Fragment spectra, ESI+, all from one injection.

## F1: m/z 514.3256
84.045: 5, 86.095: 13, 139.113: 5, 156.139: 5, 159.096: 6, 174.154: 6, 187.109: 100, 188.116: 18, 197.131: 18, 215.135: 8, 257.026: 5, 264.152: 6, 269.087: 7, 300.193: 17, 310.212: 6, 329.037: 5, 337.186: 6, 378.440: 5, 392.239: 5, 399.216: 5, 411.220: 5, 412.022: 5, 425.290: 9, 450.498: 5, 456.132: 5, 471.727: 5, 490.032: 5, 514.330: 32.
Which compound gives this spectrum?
Ion C24H44N5O7+, likely [M+H]+ of C24H43N5O7; structure open. A better scan would help confirm this. Eluted at 2.7 min.
Assigned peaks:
514.330: C24H44N5O7+ (precursor)
392.239: C17H34N3O7+
337.186: C16H25N4O4+
310.212: C16H28N3O3+
300.193: C14H26N3O4+
269.087: C10H13N4O5+
197.131: C15H17+
187.109: C8H15N2O3+
156.139: C9H18NO+
139.113: C9H15O+
86.095: C5H12N+
84.045: C4H6NO+

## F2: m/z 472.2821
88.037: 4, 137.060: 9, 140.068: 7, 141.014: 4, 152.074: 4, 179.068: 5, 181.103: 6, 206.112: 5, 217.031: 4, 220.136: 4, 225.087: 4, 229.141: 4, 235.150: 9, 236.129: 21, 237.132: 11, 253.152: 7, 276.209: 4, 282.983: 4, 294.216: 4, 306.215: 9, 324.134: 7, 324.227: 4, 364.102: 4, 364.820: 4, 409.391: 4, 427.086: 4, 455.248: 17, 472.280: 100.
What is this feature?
Ion C26H38N3O5+, likely [M+H]+ of C26H37N3O5; structure open. Class: Phenols. A better scan would help confirm this. Eluted at 2.7 min.
Assigned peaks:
472.280: C26H38N3O5+ (precursor)
324.227: C17H30N3O3+
294.216: C16H28N3O2+
236.129: C13H18NO3+
235.150: C18H19+
225.087: C10H13N2O4+
206.112: C7H16N3O4+
137.060: C8H9O2+

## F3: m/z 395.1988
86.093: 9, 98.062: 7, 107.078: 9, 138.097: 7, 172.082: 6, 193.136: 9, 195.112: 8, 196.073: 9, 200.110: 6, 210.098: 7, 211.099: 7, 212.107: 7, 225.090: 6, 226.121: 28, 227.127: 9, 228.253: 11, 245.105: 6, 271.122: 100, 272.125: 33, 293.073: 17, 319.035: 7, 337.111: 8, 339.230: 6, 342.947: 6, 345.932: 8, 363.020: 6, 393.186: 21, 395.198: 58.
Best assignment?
Tentative composition C23H27N2O4+. A better scan would help confirm this. Eluted at 2.9 min.
Assigned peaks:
395.198: C23H27N2O4+ (precursor)
226.121: C15H16NO+
225.090: C15H13O2+
212.107: C14H14NO+
195.112: C10H15N2O2+

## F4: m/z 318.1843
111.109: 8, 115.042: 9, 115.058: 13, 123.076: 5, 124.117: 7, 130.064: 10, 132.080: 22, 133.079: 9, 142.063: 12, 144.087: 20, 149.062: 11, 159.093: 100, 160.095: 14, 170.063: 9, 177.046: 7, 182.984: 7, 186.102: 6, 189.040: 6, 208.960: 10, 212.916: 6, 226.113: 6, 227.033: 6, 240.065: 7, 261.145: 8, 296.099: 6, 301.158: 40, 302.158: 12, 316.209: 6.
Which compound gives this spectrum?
Ion C17H24N3O3+, likely [M+H]+ of C17H23N3O3; structure open. A better scan would help confirm this. Eluted at 2.8 min.
Chance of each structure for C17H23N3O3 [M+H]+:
tryptophylisoleucine, CCC(C)C(NC(=O)C(N)Cc1c[nH]c2ccccc12)C(=O)O: 0.36
CC(C)CC(NC(=O)C(N)Cc1c[nH]c2ccccc12)C(=O)O: 0.23
other: 0.41
Assigned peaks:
186.102: C11H12N3+
159.093: C10H11N2+
132.080: C9H10N+
130.064: C9H8N+
123.076: C3H11N2O3+

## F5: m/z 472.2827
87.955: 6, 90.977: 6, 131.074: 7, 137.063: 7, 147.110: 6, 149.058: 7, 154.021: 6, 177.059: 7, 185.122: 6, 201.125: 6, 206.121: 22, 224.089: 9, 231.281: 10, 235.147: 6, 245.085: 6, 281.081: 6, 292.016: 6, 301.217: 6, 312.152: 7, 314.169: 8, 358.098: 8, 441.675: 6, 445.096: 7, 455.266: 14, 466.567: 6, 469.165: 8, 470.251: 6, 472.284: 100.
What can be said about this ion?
Tentative composition C26H38N3O5+. A better scan would help confirm this. Eluted at 2.7 min.

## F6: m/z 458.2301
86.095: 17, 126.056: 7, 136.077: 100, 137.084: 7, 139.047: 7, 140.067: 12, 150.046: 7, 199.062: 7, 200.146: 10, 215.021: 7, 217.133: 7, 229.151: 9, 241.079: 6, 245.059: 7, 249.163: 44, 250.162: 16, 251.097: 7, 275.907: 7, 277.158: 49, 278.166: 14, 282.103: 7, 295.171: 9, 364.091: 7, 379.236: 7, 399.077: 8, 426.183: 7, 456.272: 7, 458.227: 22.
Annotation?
Tentative composition C24H32N3O6+. Eluted at 2.8 min.

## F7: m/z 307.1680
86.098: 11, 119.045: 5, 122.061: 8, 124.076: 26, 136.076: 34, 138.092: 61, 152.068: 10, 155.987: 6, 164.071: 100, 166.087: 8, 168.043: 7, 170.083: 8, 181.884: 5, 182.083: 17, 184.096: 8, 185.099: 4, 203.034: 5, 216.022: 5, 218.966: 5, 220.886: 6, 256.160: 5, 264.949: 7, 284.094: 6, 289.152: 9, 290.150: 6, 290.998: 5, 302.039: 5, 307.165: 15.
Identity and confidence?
Tentative composition C16H23N2O4+. A better scan would help confirm this. Eluted at 2.9 min.
Assigned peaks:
307.165: C16H23N2O4+ (precursor)
184.096: C9H14NO3+
166.087: C9H12NO2+
164.071: C9H10NO2+
138.092: C8H12NO+
136.076: C8H10NO+
124.076: C7H10NO+
119.045: C3H7N2O3+
86.098: C5H12N+

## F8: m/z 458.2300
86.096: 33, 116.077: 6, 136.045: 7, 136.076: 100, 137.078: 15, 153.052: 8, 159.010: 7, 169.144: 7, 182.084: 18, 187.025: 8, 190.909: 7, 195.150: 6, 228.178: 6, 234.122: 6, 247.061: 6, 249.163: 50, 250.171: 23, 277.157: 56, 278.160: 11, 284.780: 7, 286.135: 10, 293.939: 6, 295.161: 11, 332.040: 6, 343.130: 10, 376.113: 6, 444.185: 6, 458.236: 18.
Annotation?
[M+H]+ of C24H31N3O6; a weak lead is Tyr-Ile-Tyr, CCC(C)C(NC(=O)C(N)Cc1ccc(O)cc1)C(=O)NC(Cc1ccc(O)cc1)C(=O)O or something close to it. Eluted at 2.8 min.
Chance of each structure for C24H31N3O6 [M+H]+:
Tyr-Ile-Tyr, CCC(C)C(NC(=O)C(N)Cc1ccc(O)cc1)C(=O)NC(Cc1ccc(O)cc1)C(=O)O: 0.17
Leu-Tyr-Tyr, CC(C)CC(N)C(=O)NC(Cc1ccc(O)cc1)C(=O)NC(Cc1ccc(O)cc1)C(=O)O: 0.15
Tyr-Leu-Tyr, CC(C)CC(NC(=O)C(N)Cc1ccc(O)cc1)C(=O)NC(Cc1ccc(O)cc1)C(=O)O: 0.14
Tyr-Tyr-Leu, CC(C)CC(NC(=O)C(Cc1ccc(O)cc1)NC(=O)C(N)Cc1ccc(O)cc1)C(=O)O: 0.04
Ile-Tyr-Tyr, CCC(C)C(N)C(=O)NC(Cc1ccc(O)cc1)C(=O)NC(Cc1ccc(O)cc1)C(=O)O: 0.03
other: 0.47
Assigned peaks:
343.130: C18H19N2O5+
249.163: C19H21+
247.061: C13H11O5+
234.122: C12H16N3O2+
195.150: C11H19N2O+
187.025: C7H7O6+
153.052: C3H9N2O5+
136.076: C8H10NO+
86.096: C5H12N+

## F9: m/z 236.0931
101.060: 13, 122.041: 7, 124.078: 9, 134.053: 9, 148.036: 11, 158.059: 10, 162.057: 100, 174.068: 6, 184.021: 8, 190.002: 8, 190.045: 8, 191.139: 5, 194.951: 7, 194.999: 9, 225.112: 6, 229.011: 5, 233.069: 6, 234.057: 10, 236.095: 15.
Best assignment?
The ion is C12H14NO4+. A better scan would help confirm this. Much of the strong signal is not assigned to this ion. Eluted at 2.9 min.

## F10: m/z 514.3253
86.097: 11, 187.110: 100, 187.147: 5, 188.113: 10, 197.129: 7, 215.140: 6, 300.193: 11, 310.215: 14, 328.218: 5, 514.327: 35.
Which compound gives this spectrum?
Ion C24H44N5O7+, likely [M+H]+ of C24H43N5O7; structure open. Eluted at 2.7 min.
Assigned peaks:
514.327: C24H44N5O7+ (precursor)
328.218: C11H30N5O6+
300.193: C14H26N3O4+
215.140: C10H19N2O3+
197.129: C10H17N2O2+
187.147: C14H19+
86.097: C5H12N+

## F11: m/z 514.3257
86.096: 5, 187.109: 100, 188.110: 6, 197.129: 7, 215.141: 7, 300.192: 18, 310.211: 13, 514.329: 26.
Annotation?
Ion C24H44N5O7+, likely [M+H]+ of C24H43N5O7; structure open. Eluted at 2.7 min.
Assigned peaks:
514.329: C24H44N5O7+ (precursor)
300.192: C14H26N3O4+
215.141: C10H19N2O3+
197.129: C10H17N2O2+
187.109: C8H15N2O3+
86.096: C5H12N+

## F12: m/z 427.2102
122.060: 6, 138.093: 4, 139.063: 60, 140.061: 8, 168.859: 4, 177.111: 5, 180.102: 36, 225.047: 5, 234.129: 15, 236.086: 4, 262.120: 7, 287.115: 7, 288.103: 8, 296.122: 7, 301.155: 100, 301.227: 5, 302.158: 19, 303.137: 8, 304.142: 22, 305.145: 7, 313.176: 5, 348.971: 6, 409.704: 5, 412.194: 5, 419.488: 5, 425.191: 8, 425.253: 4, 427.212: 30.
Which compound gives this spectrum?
No formula scored well. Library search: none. Eluted at 2.9 min.

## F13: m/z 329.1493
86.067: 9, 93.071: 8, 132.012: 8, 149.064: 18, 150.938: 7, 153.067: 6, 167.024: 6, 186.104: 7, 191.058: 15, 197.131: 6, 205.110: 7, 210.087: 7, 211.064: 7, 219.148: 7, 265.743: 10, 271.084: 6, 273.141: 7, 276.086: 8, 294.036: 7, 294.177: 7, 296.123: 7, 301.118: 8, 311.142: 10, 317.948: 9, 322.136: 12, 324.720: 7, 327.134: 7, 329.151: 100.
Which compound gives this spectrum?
Tentative composition C18H21N2O4+. A better scan would help confirm this. Eluted at 2.9 min.

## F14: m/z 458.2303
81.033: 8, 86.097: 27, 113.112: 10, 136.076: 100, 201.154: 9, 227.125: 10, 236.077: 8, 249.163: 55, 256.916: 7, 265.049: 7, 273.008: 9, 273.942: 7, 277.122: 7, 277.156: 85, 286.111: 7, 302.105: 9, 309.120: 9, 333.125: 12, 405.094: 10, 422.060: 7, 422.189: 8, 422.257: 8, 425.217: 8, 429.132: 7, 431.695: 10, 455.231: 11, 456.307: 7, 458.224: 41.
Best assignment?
[M+H]+ of C24H31N3O6; a weak lead is Leu-Tyr-Tyr, CC(C)CC(N)C(=O)NC(Cc1ccc(O)cc1)C(=O)NC(Cc1ccc(O)cc1)C(=O)O or something close to it. Eluted at 2.7 min.
Chance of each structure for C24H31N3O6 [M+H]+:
Leu-Tyr-Tyr, CC(C)CC(N)C(=O)NC(Cc1ccc(O)cc1)C(=O)NC(Cc1ccc(O)cc1)C(=O)O: 0.17
Tyr-Leu-Tyr, CC(C)CC(NC(=O)C(N)Cc1ccc(O)cc1)C(=O)NC(Cc1ccc(O)cc1)C(=O)O: 0.14
Tyr-Ile-Tyr, CCC(C)C(NC(=O)C(N)Cc1ccc(O)cc1)C(=O)NC(Cc1ccc(O)cc1)C(=O)O: 0.12
Tyr-Tyr-Leu, CC(C)CC(NC(=O)C(Cc1ccc(O)cc1)NC(=O)C(N)Cc1ccc(O)cc1)C(=O)O: 0.07
Ile-Tyr-Tyr, CCC(C)C(N)C(=O)NC(Cc1ccc(O)cc1)C(=O)NC(Cc1ccc(O)cc1)C(=O)O: 0.04
other: 0.46
Assigned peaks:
458.224: C24H32N3O6+ (precursor)
277.156: C15H21N2O3+
277.122: C19H17O2+
249.163: C19H21+
227.125: C7H19N2O6+
136.076: C8H10NO+
86.097: C5H12N+
81.033: C5H5O+

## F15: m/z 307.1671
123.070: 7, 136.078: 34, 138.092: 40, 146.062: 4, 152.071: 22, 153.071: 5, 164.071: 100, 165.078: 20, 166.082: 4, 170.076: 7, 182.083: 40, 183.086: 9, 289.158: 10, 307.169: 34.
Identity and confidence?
Tentative composition C16H23N2O4+. A better scan would help confirm this. Eluted at 2.8 min.
Assigned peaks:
182.083: C9H12NO3+
164.071: C9H10NO2+
152.071: C8H10NO2+
138.092: C8H12NO+

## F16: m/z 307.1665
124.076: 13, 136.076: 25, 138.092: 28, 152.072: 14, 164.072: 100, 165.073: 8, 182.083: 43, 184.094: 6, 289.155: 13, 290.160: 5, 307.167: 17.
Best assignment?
The ion is C16H23N2O4+. A better scan would help confirm this. Eluted at 2.8 min.

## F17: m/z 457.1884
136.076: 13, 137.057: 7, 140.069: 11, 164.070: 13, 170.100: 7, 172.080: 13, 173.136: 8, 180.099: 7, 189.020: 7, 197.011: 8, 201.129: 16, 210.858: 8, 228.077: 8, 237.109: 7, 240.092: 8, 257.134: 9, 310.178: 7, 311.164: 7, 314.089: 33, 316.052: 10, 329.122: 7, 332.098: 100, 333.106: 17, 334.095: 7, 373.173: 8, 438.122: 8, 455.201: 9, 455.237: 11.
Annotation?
By mass alone: 136.076 C8H10NO+. No formula scored well. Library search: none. Eluted at 3.0 min.

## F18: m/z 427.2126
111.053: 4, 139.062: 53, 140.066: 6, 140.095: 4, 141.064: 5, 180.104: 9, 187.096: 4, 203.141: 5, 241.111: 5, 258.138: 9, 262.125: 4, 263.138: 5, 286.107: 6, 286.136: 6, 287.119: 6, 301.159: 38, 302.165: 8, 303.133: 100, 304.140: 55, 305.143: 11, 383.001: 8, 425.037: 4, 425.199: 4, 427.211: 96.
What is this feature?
No formula scored well. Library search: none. Eluted at 3.0 min.

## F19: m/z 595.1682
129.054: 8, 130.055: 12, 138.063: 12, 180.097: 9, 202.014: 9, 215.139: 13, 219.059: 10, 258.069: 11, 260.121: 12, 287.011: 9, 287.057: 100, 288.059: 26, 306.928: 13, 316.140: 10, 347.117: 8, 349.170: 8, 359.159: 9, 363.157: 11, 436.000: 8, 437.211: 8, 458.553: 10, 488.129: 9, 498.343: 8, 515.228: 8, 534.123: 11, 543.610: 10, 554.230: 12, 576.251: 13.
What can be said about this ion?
The ion is C27H31O15+. A better scan would help confirm this. Eluted at 2.9 min.
Assigned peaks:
363.157: C23H23O4+
347.117: C11H23O12+
287.057: C15H11O6+
129.054: C6H9O3+

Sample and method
Sample origin: Homo sapiens
Acquired on: impact
Preparation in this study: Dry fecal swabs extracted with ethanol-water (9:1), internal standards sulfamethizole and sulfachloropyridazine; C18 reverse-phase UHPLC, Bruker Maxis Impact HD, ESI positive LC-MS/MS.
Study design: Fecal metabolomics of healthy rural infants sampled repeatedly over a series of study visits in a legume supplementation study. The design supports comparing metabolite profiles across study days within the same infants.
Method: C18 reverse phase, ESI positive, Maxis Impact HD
Time: day 6
Clinical group: healthy
Extract: ethanol-water (9:1)
Material: feces
Study: Malawi Legume Study
Repository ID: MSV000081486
